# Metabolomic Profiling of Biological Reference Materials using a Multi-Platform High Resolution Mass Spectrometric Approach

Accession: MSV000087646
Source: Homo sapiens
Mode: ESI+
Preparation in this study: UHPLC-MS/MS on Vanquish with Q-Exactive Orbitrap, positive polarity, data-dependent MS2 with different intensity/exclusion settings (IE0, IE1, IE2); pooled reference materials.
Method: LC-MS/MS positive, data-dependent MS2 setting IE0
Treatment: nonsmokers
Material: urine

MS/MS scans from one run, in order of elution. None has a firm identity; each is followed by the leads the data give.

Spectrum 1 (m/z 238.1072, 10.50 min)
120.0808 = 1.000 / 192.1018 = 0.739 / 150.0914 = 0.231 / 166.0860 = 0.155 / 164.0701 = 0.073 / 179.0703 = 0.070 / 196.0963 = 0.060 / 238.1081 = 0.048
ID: Ion C12H16NO4+, likely [M+H]+ of C12H15NO4; structure open. Class: Carboxylic acids and derivatives. (p = 0.96).
Chance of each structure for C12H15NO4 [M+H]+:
- 21% N-lactoyl-phenylalanine, CC(O)C(=O)NC(Cc1ccccc1)C(=O)O
- 79% something else
Annotated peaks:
- 120.0808 C8H10N+
- 150.0914 C9H12NO+ (loss of C3H4O3)
- 164.0701 C9H10NO2+ (loss of C3H6O2)
- 166.0860 C9H12NO2+ (loss of C3H4O2)
- 179.0703 C10H11O3+ (loss of C2H5NO)
- 192.1018 C11H14NO2+ (loss of CH2O2)
- 196.0963 C10H14NO3+ (loss of C2H2O)
- 238.1081 C12H16NO4+ precursor

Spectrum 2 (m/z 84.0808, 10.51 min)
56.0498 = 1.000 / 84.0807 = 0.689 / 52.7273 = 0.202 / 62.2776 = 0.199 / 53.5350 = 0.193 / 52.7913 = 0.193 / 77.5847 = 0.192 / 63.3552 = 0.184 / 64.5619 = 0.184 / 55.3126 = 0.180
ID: Composition C5H10N+; not identified further. A better scan would help confirm this.

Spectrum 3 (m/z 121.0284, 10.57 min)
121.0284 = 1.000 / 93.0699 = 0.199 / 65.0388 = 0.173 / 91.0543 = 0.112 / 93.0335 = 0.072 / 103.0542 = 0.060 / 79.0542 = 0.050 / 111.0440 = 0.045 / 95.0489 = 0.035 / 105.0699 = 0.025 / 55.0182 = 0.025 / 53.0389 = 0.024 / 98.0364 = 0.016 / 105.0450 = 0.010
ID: Composition C7H5O2+; not identified further.

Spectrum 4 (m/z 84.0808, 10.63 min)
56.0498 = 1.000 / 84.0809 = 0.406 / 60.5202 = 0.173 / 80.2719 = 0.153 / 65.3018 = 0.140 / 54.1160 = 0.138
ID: Ion C5H10N+, likely [M+H]+ of C5H9N; structure open. A better scan would help confirm this. (p = 0.82).
Annotated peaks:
- 56.0498 C3H6N+ (loss of C2H4)
- 84.0809 C5H10N+ precursor

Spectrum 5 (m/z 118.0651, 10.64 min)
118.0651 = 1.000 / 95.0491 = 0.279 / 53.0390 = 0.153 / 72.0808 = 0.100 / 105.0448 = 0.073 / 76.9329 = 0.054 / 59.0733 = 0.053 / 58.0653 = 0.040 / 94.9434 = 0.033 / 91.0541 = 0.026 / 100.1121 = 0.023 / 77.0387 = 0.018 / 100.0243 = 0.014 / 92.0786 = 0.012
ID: Composition C8H8N+; not identified further. Possibly formed in the source.

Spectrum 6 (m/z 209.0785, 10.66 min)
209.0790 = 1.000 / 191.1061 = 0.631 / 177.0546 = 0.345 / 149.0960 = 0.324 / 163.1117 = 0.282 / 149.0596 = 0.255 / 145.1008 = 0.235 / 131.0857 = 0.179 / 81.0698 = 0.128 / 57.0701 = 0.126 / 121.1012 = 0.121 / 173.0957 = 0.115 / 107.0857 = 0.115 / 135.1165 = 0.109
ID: Ion formula probably C9H14NaO4+. Another ion of the same compound would help confirm this.

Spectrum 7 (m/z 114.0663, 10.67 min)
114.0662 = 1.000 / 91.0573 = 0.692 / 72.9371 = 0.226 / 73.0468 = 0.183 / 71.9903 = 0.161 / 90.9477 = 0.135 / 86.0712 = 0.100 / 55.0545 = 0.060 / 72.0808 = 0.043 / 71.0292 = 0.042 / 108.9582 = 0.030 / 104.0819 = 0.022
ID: Ion formula probably C4H8N3O+. This spectrum alone may not be enough to confirm it. Some main peaks are unassigned, so the spectrum may be mixed.

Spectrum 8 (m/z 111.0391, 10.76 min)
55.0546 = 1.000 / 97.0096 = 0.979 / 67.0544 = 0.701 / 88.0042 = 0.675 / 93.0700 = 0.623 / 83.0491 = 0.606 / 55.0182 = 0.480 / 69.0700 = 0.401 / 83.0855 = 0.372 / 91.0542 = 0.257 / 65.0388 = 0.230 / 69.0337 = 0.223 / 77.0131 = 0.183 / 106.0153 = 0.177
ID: No confident formula. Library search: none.

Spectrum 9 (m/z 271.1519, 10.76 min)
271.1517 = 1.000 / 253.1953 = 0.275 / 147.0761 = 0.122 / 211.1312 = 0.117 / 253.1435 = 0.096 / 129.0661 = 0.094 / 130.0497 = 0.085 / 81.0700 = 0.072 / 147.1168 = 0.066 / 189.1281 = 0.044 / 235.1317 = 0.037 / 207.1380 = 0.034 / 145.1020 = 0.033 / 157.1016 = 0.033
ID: Composition C12H24NaO5+; not identified further. Another ion of the same compound would help confirm this.

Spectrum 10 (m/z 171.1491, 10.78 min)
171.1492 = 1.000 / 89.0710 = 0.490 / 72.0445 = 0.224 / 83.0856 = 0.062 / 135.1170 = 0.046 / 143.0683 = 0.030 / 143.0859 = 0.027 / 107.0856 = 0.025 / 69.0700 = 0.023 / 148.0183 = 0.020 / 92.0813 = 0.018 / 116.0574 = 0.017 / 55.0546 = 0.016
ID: Ion C9H19N2O+, likely [M+H]+ of C9H18N2O; structure open. (p = 0.90).
Chance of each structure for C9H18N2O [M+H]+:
- 36% 3-Cyclohexyl-1,1-dimethylurea, CN(C)C(=O)NC1CCCCC1
- 64% something else
Annotated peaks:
- 69.0700 C5H9+
- 72.0445 C3H6NO+ (loss of C6H13N)
- 83.0856 C6H11+ (loss of C3H8N2O)
- 89.0710 C3H9N2O+ (loss of C6H10)
- 107.0856 C8H11+ (loss of CH8N2O)
- 171.1492 C9H19N2O+ precursor

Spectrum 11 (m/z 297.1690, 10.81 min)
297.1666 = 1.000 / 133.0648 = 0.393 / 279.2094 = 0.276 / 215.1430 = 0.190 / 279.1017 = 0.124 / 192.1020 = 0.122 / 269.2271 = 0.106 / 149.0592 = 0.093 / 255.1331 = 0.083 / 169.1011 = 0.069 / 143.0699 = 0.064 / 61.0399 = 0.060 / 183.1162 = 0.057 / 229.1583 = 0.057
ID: Fragments with one fitting formula: 169.1011 C13H13+, 143.0699 C7H11O3+. No confident formula. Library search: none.

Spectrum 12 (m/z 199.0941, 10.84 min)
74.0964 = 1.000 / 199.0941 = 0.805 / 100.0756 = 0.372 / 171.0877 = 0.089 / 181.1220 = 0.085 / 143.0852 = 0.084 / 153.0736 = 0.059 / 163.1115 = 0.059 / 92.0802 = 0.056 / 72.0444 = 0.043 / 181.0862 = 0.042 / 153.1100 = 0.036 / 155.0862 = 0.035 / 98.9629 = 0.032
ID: Fragments with one fitting formula: 171.0877 C6H11N4O2+. No confident formula. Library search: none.

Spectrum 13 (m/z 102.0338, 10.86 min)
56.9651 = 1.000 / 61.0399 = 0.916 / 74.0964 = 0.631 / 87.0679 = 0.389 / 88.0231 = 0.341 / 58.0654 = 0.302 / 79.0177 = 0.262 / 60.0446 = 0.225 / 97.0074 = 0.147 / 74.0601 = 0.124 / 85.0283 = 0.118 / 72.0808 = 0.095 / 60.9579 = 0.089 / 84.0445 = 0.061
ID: Ion formula probably C7H4N+. Another ion of the same compound would help confirm this.

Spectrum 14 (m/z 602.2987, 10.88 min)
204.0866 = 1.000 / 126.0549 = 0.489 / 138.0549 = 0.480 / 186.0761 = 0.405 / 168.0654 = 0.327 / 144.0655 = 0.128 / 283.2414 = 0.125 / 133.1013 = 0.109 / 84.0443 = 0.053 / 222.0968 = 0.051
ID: Ion formula probably C29H48NO10S+. (p = 0.61).
Annotated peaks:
- 84.0443 C4H6NO+
- 126.0549 C6H8NO2+
- 133.1013 C10H13+
- 138.0549 C7H8NO2+
- 144.0655 C6H10NO3+
- 168.0654 C8H10NO3+
- 186.0761 C8H12NO4+
- 204.0866 C8H14NO5+
- 222.0968 C8H16NO6+
- 283.2414 C21H31+

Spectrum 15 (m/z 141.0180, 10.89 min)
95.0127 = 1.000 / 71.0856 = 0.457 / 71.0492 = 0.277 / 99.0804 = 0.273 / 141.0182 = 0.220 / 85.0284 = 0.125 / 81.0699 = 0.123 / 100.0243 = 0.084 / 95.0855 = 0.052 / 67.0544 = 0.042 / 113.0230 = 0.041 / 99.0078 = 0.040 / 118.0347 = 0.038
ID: Composition C6H5O4+; not identified further.

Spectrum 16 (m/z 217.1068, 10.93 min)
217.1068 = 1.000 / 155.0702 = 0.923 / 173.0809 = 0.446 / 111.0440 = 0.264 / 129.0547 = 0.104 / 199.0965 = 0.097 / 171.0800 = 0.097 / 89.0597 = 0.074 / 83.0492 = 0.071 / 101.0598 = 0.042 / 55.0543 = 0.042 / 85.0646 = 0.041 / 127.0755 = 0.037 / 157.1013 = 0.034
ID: Tentatively Lactone G (AA-DEG), O=C1CCCCC(=O)OCCOCCO1 or a related isomer (C10H16O5, [M+H]+). (p = 0.61).
Chance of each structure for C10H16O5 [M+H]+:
- 35% Lactone G (AA-DEG), O=C1CCCCC(=O)OCCOCCO1
- 65% something else
Annotated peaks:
- 55.0543 C4H7+
- 83.0492 C5H7O+
- 85.0646 C5H9O+
- 89.0597 C4H9O2+
- 101.0598 C5H9O2+
- 111.0440 C6H7O2+
- 129.0547 C6H9O3+ (loss of C4H8O2)
- 155.0702 C8H11O3+ (loss of C2H6O2)
- 173.0809 C8H13O4+ (loss of C2H4O)
- 199.0965 C10H15O4+ (loss of H2O)
- 217.1068 C10H17O5+ precursor

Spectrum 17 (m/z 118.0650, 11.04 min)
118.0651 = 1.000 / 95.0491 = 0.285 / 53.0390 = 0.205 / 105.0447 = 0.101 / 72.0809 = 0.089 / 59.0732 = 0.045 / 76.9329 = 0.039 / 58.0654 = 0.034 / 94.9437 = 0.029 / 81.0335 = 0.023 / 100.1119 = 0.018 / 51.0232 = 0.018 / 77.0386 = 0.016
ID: Composition C8H8N+; not identified further.

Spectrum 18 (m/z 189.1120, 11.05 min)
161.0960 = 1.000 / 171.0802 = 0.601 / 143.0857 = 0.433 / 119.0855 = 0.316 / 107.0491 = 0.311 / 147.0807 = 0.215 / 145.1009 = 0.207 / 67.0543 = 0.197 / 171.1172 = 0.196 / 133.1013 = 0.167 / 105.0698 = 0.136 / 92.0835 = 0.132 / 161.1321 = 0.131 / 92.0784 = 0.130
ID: Ion formula probably C9H17O4+. A better scan would help confirm this.

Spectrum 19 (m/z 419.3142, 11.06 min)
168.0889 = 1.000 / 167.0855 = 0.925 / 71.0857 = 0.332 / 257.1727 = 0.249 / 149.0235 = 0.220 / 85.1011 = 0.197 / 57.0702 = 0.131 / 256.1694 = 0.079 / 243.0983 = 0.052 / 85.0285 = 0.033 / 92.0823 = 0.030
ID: Ion C26H43O4+, likely [M+H]+ of C26H42O4; structure open. A better scan would help confirm this. (p = 0.72).
Chance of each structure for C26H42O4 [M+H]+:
- 30% Diisononyl phthalate, CC(C)CCCCCCOC(=O)c1ccccc1C(=O)OCCCCCCC(C)C
- 6% Bis(3,5,5-trimethylhexyl) phthalate, CC(CCOC(=O)c1ccccc1C(=O)OCCC(C)CC(C)(C)C)CC(C)(C)C
- 4% Maxacalcitol, C=C1C(=CC=C2CCCC3(C)C2CCC3C(C)OCCC(C)(C)O)CC(O)CC1O
- 3% bis(2,4-dimethylheptyl) benzene-1,2-dicarboxylate, CCCC(C)CC(C)COC(=O)c1ccccc1C(=O)OCC(C)CC(C)CCC
- 57% something else
Annotated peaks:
- 57.0702 C4H9+
- 71.0857 C5H11+
- 85.1011 C6H13+
- 149.0235 C8H5O3+
- 167.0855 C13H11+

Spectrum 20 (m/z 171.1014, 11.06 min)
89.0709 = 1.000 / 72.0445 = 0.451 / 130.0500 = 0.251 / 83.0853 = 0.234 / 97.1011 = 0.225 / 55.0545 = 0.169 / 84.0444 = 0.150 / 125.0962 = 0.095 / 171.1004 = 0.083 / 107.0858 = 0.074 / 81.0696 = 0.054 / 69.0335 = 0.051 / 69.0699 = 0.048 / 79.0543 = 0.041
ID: Composition C9H15O3+; not identified further.

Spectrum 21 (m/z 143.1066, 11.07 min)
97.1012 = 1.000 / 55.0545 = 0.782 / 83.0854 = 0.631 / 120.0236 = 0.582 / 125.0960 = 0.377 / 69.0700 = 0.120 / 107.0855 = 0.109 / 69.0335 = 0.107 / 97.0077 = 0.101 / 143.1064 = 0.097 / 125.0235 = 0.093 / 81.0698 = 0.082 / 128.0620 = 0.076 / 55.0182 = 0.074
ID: Tentatively gamma-Octanolactone, CCCCC1CCC(=O)O1 or a related isomer (C8H14O2, [M+H]+). Class: Lactones. (p = 0.66).
Chance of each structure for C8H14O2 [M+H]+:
- 49% gamma-Octanolactone, CCCCC1CCC(=O)O1
- 17% CCCC1CCCC(=O)O1
- 34% something else
Annotated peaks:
- 55.0182 C3H3O+ (loss of C5H12O)
- 55.0545 C4H7+ (loss of C4H8O2)
- 69.0335 C4H5O+ (loss of C4H10O)
- 69.0700 C5H9+ (loss of C3H6O2)
- 81.0698 C6H9+ (loss of C2H6O2)
- 83.0854 C6H11+ (loss of C2H4O2)
- 97.1012 C7H13+ (loss of CH2O2)
- 107.0855 C8H11+ (loss of 2 H2O)
- 125.0960 C8H13O+ (loss of H2O)
- 143.1064 C8H15O2+ precursor

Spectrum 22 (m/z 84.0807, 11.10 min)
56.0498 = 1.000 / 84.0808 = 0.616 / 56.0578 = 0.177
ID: Ion C5H10N+, likely [M+H]+ of C5H9N; structure open. A better scan would help confirm this. (p = 0.91).
Chance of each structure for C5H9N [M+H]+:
- 29% Pentanenitrile, CCCCC#N
- 5% 2-Methylbutyronitrile, CCC(C)C#N
- 4% 1-methyl-1-azaspiro[2.2]pentane, CN1CC12CC2
- 62% something else
Annotated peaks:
- 56.0498 C3H6N+ (loss of C2H4)
- 84.0808 C5H10N+ precursor

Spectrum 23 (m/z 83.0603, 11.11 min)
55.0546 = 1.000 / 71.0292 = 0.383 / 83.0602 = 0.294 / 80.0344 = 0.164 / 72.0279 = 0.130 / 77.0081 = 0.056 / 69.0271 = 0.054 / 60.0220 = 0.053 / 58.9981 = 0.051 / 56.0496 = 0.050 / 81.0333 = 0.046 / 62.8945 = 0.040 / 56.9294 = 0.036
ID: Ion C4H7N2+, likely [M+H]+ of C4H6N2; structure open.

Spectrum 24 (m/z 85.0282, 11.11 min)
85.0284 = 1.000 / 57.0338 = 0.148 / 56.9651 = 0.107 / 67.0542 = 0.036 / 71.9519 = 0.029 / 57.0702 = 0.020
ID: Ion C4H5O2+, likely [M+H]+ of C4H4O2; structure open.

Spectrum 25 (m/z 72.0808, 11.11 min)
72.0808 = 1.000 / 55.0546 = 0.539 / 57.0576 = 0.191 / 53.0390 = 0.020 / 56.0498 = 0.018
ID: Ion C4H10N+, likely [M+H]+ of C4H9N; structure open. (p = 0.92).
Chance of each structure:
- 19% Pyrrolidine, C1CCNC1 as [M+H]+
- 5% 1-amino-2-methylpropan-2-ol, CC(C)(O)CN as [M+H-H2O]+
- 76% something else
Annotated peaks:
- 55.0546 C4H7+ (loss of NH3)
- 72.0808 C4H10N+ precursor

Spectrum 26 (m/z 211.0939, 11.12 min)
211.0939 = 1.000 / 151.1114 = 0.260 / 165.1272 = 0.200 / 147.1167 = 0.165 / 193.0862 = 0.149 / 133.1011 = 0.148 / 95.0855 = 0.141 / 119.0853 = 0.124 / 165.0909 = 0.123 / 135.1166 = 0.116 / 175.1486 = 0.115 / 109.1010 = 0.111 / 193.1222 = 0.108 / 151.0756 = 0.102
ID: Ion C9H16NaO4+, likely [M+Na]+ of C9H16O4; structure open.

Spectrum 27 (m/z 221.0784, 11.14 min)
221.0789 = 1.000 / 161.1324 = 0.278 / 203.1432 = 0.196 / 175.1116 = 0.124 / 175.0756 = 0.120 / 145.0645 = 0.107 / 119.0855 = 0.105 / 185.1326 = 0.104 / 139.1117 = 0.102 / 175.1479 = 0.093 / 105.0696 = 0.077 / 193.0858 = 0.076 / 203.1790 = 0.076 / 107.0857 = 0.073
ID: Ion C10H14NaO4+, likely [M+Na]+ of C10H14O4; structure open.

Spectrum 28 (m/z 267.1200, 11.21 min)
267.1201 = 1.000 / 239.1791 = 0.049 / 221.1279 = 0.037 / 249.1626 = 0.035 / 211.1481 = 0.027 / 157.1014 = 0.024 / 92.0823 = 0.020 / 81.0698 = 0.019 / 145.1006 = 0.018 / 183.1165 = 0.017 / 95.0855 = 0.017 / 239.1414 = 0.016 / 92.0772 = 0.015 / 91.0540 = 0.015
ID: Composition C12H20NaO5+; not identified further. Another ion of the same compound would help confirm this.

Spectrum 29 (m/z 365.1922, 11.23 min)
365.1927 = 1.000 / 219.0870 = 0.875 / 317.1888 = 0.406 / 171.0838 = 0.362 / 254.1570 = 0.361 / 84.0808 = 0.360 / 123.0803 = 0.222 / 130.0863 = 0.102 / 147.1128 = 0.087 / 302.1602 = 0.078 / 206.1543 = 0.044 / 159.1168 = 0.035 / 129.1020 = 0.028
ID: Ion C16H33N2O3S2+, likely [M+H]+ of C16H32N2O3S2; structure open. Class: Carboxylic acids and derivatives. (p = 0.77).
Chance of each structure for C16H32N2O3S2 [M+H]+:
- 18% CSCCC(CCCCC(=O)NCCCCC(N)C(=O)O)SC (in silico)
- 82% something else
Annotated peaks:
- 84.0808 C5H10N+
- 123.0803 C8H11O+
- 130.0863 C6H12NO2+
- 147.1128 C6H15N2O2+
- 159.1168 C12H15+
- 171.0838 C9H15OS+
- 206.1543 C13H20NO+
- 219.0870 C10H19OS2+
- 254.1570 C14H24NOS+
- 302.1602 C15H28NOS2+ (loss of CH5NO2)
- 317.1888 C15H29N2O3S+ (loss of CH4S)
- 365.1927 C16H33N2O3S2+ precursor
